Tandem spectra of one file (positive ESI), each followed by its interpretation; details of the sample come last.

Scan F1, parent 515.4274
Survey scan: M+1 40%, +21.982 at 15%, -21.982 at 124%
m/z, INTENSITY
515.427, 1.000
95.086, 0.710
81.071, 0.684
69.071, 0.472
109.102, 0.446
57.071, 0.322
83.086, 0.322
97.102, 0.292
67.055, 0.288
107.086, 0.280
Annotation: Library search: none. No formula scored well. Small ions: 109.102 C8H13+, 107.086 C8H11+, 97.102 C7H13+, 95.086 C7H11+, 83.086 C6H11+, 81.071 C6H9+, 69.071 C5H9+, 67.055 C5H7+, 57.071 C4H9+. Retention 14.5 min. Collision energy 30.

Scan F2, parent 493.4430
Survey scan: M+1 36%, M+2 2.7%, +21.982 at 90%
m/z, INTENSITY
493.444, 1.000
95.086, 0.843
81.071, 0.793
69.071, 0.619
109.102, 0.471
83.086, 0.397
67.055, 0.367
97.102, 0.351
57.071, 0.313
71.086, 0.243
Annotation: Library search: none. Tentative formulas, best first: C32H61OS+ (score 0.56, explains 100%). Under C32H61OS+: assigned ions: 109.102 C8H13+, 97.102 C7H13+, 95.086 C7H11+, 83.086 C6H11+, 81.071 C6H9+, 71.086 C5H11+, 69.071 C5H9+, 67.055 C5H7+, 57.071 C4H9+. Retention 14.6 min. Collision energy 30.

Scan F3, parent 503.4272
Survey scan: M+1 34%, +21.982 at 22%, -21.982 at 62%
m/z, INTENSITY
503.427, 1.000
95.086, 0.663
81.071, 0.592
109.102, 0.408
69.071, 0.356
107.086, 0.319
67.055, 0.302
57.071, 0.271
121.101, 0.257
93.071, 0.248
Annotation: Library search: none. Tentative formulas, best first: C33H59OS+ (score 0.10, explains 93%). Small ions: 121.101 C9H13+, 109.102 C8H13+, 107.086 C8H11+, 95.086 C7H11+, 93.071 C7H9+, 81.071 C6H9+, 69.071 C5H9+, 67.055 C5H7+, 57.071 C4H9+. Retention 14.6 min. Collision energy 30.

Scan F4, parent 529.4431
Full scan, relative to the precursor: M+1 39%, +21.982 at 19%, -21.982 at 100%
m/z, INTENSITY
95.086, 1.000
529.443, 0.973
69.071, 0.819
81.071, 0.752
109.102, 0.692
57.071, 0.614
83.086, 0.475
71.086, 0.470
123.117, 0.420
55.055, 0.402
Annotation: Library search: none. No formula scored well. Small ions: 123.117 C9H15+, 109.102 C8H13+, 95.086 C7H11+, 83.086 C6H11+, 81.071 C6H9+, 71.086 C5H11+, 69.071 C5H9+, 57.071 C4H9+, 55.055 C4H7+. Retention 14.6 min. Collision energy 30.

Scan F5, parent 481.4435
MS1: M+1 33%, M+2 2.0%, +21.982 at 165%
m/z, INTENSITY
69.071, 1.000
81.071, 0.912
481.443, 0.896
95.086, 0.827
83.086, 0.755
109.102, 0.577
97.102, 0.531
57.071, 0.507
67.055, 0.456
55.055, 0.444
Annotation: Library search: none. Tentative formulas, best first: C31H61OS+ (score 0.56, explains 100%). If right, neutral C31H60OS, [M+H]+. Under C31H61OS+: fragments: 109.102 C8H13+, 97.102 C7H13+, 95.086 C7H11+, 83.086 C6H11+, 81.071 C6H9+, 69.071 C5H9+, 67.055 C5H7+, 57.071 C4H9+, 55.055 C4H7+. Retention 14.6 min. Collision energy 30.

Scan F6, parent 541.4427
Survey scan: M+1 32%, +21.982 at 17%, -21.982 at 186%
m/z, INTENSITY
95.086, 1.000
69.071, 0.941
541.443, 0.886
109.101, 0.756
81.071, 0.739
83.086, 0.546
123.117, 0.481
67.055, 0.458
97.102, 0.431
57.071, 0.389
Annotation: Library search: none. No formula scored well. Small ions: 123.117 C9H15+, 109.101 C8H13+, 97.102 C7H13+, 95.086 C7H11+, 83.086 C6H11+, 81.071 C6H9+, 69.071 C5H9+, 67.055 C5H7+, 57.071 C4H9+. Retention 14.7 min. Collision energy 30.

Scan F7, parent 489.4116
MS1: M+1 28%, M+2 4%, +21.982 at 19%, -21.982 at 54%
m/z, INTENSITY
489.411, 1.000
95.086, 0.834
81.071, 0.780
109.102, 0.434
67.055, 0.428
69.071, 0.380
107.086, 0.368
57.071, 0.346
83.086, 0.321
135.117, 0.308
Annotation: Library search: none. Tentative formulas, best first: C32H57OS+ (score 0.13, explains 87%). Small ions: 135.117 C10H15+, 109.102 C8H13+, 107.086 C8H11+, 95.086 C7H11+, 83.086 C6H11+, 81.071 C6H9+, 67.055 C5H7+. Retention 14.7 min. Collision energy 30.

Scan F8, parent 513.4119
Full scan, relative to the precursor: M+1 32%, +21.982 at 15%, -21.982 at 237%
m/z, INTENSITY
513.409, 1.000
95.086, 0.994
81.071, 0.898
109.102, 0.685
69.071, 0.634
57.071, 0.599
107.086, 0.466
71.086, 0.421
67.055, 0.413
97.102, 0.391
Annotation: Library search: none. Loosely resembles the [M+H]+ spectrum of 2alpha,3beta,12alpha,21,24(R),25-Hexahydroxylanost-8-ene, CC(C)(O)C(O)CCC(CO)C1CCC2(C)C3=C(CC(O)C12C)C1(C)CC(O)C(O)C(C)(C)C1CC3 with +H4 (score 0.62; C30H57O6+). No formula scored well. Small ions: 109.102 C8H13+, 107.086 C8H11+, 97.102 C7H13+, 95.086 C7H11+, 81.071 C6H9+, 71.086 C5H11+, 69.071 C5H9+, 67.055 C5H7+. Retention 14.8 min. Collision energy 30.

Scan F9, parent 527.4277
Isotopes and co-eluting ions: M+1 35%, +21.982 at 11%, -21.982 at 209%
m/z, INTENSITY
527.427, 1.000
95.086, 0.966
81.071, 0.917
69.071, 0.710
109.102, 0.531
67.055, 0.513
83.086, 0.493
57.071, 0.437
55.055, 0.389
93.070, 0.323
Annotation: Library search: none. No formula scored well. Small ions: 109.102 C8H13+, 95.086 C7H11+, 93.070 C7H9+, 83.086 C6H11+, 81.071 C6H9+, 69.071 C5H9+, 67.055 C5H7+, 57.071 C4H9+, 55.055 C4H7+. Retention 14.8 min. Collision energy 30.

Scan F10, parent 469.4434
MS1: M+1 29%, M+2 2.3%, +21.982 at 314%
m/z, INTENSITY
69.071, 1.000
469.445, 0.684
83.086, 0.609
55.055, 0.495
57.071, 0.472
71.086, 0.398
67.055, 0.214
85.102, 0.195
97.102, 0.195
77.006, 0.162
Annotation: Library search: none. Tentative formulas, best first: C30H61OS+ (score 0.21, explains 73%). Small ions: 97.102 C7H13+, 85.102 C6H13+, 83.086 C6H11+, 71.086 C5H11+, 69.071 C5H9+, 67.055 C5H7+, 57.071 C4H9+, 55.055 C4H7+. Retention 14.8 min. Collision energy 30.

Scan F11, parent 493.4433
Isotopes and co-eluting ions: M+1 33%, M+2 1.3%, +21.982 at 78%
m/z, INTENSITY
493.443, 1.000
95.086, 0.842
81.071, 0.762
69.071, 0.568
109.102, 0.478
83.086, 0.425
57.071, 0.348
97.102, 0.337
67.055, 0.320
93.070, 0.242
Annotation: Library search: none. Tentative formulas, best first: C32H61OS+ (score 0.34, explains 97%). Small ions: 109.102 C8H13+, 97.102 C7H13+, 95.086 C7H11+, 93.070 C7H9+, 83.086 C6H11+, 81.071 C6H9+, 69.071 C5H9+, 67.055 C5H7+, 57.071 C4H9+. Retention 15.0 min. Collision energy 30.

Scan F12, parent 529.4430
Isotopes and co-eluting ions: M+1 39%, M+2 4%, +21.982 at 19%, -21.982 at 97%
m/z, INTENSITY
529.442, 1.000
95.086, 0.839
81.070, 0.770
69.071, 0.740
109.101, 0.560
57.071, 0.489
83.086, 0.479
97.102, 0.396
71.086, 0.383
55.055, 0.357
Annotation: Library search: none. No formula scored well. Small ions: 109.101 C8H13+, 97.102 C7H13+, 95.086 C7H11+, 83.086 C6H11+, 81.070 C6H9+, 71.086 C5H11+, 69.071 C5H9+, 57.071 C4H9+, 55.055 C4H7+. Retention 15.1 min. Collision energy 30.

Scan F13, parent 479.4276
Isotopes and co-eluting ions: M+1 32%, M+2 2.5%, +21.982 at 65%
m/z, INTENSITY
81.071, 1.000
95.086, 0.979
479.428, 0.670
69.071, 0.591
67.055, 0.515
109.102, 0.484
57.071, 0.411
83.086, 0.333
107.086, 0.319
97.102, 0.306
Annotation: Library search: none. Tentative formulas, best first: C31H59OS+ (score 0.56, explains 98%). Under C31H59OS+: assigned ions: 109.102 C8H13+, 107.086 C8H11+, 97.102 C7H13+, 95.086 C7H11+, 83.086 C6H11+, 81.071 C6H9+, 69.071 C5H9+, 67.055 C5H7+, 57.071 C4H9+. Retention 15.2 min. Collision energy 30.

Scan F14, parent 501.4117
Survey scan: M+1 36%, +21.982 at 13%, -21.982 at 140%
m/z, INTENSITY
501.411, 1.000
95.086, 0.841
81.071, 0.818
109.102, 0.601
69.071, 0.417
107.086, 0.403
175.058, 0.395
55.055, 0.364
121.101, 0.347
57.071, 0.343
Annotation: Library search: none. No formula scored well. Small ions: 121.101 C9H13+, 109.102 C8H13+, 107.086 C8H11+, 95.086 C7H11+, 81.071 C6H9+, 69.071 C5H9+, 57.071 C4H9+, 55.055 C4H7+. Retention 15.4 min. Collision energy 30.

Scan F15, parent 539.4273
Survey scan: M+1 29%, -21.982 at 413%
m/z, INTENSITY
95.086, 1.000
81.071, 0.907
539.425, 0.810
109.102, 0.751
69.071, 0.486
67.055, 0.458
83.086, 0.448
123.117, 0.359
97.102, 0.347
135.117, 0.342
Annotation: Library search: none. No formula scored well. Small ions: 135.117 C10H15+, 123.117 C9H15+, 109.102 C8H13+, 97.102 C7H13+, 95.086 C7H11+, 83.086 C6H11+, 81.071 C6H9+, 69.071 C5H9+, 67.055 C5H7+. Retention 15.4 min. Collision energy 30.

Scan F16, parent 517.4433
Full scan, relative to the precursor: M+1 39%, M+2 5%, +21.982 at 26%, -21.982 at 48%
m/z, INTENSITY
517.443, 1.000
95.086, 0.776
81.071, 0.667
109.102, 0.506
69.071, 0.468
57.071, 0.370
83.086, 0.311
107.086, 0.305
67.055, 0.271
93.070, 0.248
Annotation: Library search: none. Tentative formulas, best first: C34H61OS+ (score 0.53, explains 100%). If right, neutral C34H60OS, [M+H]+. Under C34H61OS+: main product ions: 109.102 C8H13+, 107.086 C8H11+, 95.086 C7H11+, 93.070 C7H9+, 83.086 C6H11+, 81.071 C6H9+, 69.071 C5H9+, 67.055 C5H7+, 57.071 C4H9+. Retention 15.4 min. Collision energy 30.

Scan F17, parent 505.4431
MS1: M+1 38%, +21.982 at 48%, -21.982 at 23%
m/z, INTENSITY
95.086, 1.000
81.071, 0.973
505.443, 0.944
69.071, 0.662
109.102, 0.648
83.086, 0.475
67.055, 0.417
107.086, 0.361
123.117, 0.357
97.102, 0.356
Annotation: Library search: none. Tentative formulas, best first: C33H61OS+ (score 0.42, explains 100%). Small ions: 123.117 C9H15+, 109.102 C8H13+, 107.086 C8H11+, 97.102 C7H13+, 95.086 C7H11+, 83.086 C6H11+, 81.071 C6H9+, 69.071 C5H9+, 67.055 C5H7+. Retention 15.5 min. Collision energy 30.

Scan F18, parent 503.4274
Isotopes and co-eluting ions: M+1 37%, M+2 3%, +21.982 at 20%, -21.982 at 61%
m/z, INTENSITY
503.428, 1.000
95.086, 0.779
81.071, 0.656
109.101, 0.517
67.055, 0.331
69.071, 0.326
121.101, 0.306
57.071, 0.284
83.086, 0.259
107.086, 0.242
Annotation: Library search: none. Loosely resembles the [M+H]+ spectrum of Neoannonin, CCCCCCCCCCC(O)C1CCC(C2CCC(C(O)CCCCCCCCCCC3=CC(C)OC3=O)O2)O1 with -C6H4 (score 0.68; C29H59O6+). Tentative formulas, best first: C33H59OS+ (score 0.52, explains 100%). Under C33H59OS+: fragment formulas: 121.101 C9H13+, 109.101 C8H13+, 107.086 C8H11+, 95.086 C7H11+, 83.086 C6H11+, 81.071 C6H9+, 69.071 C5H9+, 67.055 C5H7+, 57.071 C4H9+. Retention 15.5 min. Collision energy 30.

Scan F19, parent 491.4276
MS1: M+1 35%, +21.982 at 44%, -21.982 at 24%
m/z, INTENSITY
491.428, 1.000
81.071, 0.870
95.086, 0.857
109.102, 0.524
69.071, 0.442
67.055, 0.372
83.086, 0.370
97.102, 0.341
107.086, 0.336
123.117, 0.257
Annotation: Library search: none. Tentative formulas, best first: C32H59OS+ (score 0.44, explains 96%). Small ions: 123.117 C9H15+, 109.102 C8H13+, 107.086 C8H11+, 97.102 C7H13+, 95.086 C7H11+, 83.086 C6H11+, 81.071 C6H9+, 69.071 C5H9+, 67.055 C5H7+. Retention 15.5 min. Collision energy 30.

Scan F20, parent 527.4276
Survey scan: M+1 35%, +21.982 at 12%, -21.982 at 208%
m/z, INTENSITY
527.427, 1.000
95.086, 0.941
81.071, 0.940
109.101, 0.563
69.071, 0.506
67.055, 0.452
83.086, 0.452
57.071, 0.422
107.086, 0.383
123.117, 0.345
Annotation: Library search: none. No formula scored well. Small ions: 123.117 C9H15+, 109.101 C8H13+, 107.086 C8H11+, 95.086 C7H11+, 83.086 C6H11+, 81.071 C6H9+, 69.071 C5H9+, 67.055 C5H7+, 57.071 C4H9+. Retention 15.5 min. Collision energy 30.

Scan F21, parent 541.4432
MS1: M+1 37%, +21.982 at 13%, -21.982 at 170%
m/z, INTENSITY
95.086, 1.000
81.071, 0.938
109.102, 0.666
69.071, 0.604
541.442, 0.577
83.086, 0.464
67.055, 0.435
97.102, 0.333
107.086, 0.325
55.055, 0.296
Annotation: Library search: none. No formula scored well. Small ions: 109.102 C8H13+, 107.086 C8H11+, 97.102 C7H13+, 95.086 C7H11+, 83.086 C6H11+, 81.071 C6H9+, 69.071 C5H9+, 67.055 C5H7+. Retention 15.5 min. Collision energy 30.

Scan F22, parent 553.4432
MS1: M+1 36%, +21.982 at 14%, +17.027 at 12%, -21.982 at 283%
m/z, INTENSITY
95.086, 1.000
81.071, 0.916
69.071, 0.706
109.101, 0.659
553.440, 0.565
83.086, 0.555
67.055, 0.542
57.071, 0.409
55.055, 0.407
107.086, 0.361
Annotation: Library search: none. No formula scored well. Small ions: 109.101 C8H13+, 107.086 C8H11+, 95.086 C7H11+, 83.086 C6H11+, 81.071 C6H9+, 69.071 C5H9+, 67.055 C5H7+, 57.071 C4H9+, 55.055 C4H7+. Retention 15.5 min. Collision energy 30.

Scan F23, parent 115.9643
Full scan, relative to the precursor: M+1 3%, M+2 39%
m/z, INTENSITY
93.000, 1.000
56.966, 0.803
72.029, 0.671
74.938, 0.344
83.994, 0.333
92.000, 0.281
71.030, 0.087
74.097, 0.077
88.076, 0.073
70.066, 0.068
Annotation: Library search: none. No formula scored well. Retention 15.6 min. Collision energy 30.

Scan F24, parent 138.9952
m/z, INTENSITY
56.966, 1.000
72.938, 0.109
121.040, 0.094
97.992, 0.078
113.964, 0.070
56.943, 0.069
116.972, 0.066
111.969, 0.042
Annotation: Likely inorganic or metal-containing ion. The spectrum may be mixed. Retention 15.6 min. Collision energy 30.

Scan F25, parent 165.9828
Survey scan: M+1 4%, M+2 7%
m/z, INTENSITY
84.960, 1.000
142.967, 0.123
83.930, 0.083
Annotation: Likely inorganic or metal-containing ion. Retention 15.7 min. Collision energy 30.

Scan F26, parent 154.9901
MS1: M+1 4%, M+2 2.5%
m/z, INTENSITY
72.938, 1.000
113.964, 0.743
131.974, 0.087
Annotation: Likely inorganic or metal-containing ion. Retention 15.7 min. Collision energy 30.

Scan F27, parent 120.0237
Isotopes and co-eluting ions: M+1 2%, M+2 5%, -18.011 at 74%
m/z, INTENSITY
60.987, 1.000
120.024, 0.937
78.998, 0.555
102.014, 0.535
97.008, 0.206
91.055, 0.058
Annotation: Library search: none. No formula scored well. Losses from the precursor: H2O to 102.014. Retention 15.8 min. Collision energy 30.

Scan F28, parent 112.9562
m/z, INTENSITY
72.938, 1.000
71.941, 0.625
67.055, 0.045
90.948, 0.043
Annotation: Likely inorganic or metal-containing ion. The spectrum may be mixed. Retention 16.7 min. Collision energy 30.

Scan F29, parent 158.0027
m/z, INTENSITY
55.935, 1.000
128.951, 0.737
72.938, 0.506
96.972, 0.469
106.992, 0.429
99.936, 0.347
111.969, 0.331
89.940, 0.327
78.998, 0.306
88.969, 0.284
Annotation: Likely inorganic or metal-containing ion. The spectrum may be mixed. Retention 16.9 min. Collision energy 30.

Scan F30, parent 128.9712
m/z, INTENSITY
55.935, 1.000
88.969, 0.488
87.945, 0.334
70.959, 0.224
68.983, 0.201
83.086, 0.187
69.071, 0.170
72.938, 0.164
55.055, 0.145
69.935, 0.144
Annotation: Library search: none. No formula scored well. The spectrum may be mixed. Retention 17.8 min. Collision energy 30.

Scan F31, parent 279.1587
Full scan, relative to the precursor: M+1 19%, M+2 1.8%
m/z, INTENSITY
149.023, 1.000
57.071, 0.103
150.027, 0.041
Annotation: [M+H]+ of C16H22O4; a weak lead is Dibutyl phthalate, CCCCOC(=O)c1ccccc1C(=O)OCCCC or something close to it. Class: Benzene and substituted derivatives. Retention 18.0 min. Collision energy 30.
Candidates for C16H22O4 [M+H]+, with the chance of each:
- Dibutyl phthalate, CCCCOC(=O)c1ccccc1C(=O)OCCCC, p=68%
- Diisobutyl phthalate, CC(C)COC(=O)c1ccccc1C(=O)OCC(C)C, p=9%
- something else, p=23%
Annotated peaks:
- 149.023 = C8H5O3+
- 57.071 = C4H9+

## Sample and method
MS platform: Thermo Q Exactive Orbitrap
Sample: method: positive mode, reversed phase; run type: pooled QC; chromatography: Reversed phase; Acquity UPLC HSS T3 (150 x 2.1mm,1.8um); material: Cultured cells
Dataset: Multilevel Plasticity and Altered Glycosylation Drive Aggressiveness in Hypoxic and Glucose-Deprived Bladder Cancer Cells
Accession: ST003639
